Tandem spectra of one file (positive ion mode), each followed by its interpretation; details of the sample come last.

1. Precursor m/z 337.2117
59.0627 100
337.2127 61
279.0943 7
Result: Ion formula probably C18H29N2O4+. Much of the strong signal is not assigned to this ion. Elutes at 0.1 min.

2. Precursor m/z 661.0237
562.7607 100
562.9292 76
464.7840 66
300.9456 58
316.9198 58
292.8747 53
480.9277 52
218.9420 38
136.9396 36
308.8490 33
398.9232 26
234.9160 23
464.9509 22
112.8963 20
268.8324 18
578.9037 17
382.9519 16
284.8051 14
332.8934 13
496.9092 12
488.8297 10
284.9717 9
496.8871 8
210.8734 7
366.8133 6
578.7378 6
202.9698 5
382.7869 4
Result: Reads as inorganic or metal-containing ion. (p = 0.80). Elutes at 0.4 min.

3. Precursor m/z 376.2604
376.2584 100 C21H34N3O3+ precursor
302.1859 21 C17H24N3O2+ loss of C4H10O
293.1857 12 C16H25N2O3+ loss of C5H9N
292.2016 11 C16H26N3O2+ loss of C5H8O
209.1279 8 C11H17N2O2+
275.1756 8 C16H23N2O2+
218.1277 4 C12H16N3O+
358.2496 3 C21H32N3O2+ loss of H2O
57.0726 2
219.1120 2 C12H15N2O2+
208.1440 2 C11H18N3O+
191.1162 1
126.0549 1 C6H8NO2+
125.0707 1 C6H9N2O+
210.1113 1 C11H16NO3+
343.2264 1
274.1897 1
260.1519 1
Result: [M+H]+ of C21H33N3O3; best candidate, uncertain: CC(C)(C)C(=O)Nc1cc(NC(=O)C(C)(C)C)cc(NC(=O)C(C)(C)C)c1. Class: Benzene and substituted derivatives. (p = 0.70). Elutes at 0.5 min.
Chance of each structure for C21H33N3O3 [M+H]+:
  0.70 CC(C)(C)C(=O)Nc1cc(NC(=O)C(C)(C)C)cc(NC(=O)C(C)(C)C)c1
  0.30 none of these

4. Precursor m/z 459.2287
459.2282 100 C28H31N2O4+ precursor
194.1171 77 C11H16NO2+
119.0496 49 C8H7O+
238.1223 45 C16H16NO+
266.1198 33
134.0963 10 C9H12N+
399.2061 9 C26H27N2O2+ loss of C2H4O2
117.0700 9 C9H9+
91.0560 5
177.0890 5
442.2086 4
119.0829 3
115.0511 3
423.3205 2
301.1439 2
377.0775 2
317.1210 2
300.7791 2
Result: Likely formula C28H30N2O4 ([M+H]+, ion C28H31N2O4+). (p = 0.77). Elutes at 0.7 min.

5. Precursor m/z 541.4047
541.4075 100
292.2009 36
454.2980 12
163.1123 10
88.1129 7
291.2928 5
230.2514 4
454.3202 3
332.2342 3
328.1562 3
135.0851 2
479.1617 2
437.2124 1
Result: Low-mass fragments fit 163.1123 C11H15O+, 88.1129 C5H14N+. Formula: undetermined. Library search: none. Elutes at 0.9 min.

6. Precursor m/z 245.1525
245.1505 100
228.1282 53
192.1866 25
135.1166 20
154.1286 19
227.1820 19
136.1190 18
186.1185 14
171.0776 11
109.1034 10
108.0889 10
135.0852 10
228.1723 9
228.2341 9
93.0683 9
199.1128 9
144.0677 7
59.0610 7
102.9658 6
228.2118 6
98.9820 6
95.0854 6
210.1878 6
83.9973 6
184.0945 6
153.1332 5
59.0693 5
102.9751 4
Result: Low-mass fragments fit 135.1166 C10H15+, 95.0854 C7H11+, 59.0610 C2H7N2+. Formula: undetermined. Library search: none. Elutes at 1.0 min.

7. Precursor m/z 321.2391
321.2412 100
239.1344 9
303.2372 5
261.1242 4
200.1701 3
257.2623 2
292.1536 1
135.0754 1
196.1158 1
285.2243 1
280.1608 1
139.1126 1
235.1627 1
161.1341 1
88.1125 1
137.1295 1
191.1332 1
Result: Ion formula probably C18H34NaO3+. Another ion of the same compound would help confirm this. Elutes at 1.0 min.

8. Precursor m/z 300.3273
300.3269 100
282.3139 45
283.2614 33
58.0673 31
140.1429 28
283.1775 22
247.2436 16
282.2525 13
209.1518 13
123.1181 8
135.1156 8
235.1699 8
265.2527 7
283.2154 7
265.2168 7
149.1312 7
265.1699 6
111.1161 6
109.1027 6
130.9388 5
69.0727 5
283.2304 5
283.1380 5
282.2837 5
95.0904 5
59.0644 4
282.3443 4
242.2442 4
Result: Ion formula probably C19H42NO+. Elutes at 1.2 min.

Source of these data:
Organism: Mus musculus
Study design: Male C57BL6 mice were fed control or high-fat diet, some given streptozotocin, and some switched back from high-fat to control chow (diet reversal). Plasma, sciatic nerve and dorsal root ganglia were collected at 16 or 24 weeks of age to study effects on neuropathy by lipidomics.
Treatment: control diet
Time: 24 weeks of age
Material: dorsal root ganglia
Strain: C57BL/6
Project: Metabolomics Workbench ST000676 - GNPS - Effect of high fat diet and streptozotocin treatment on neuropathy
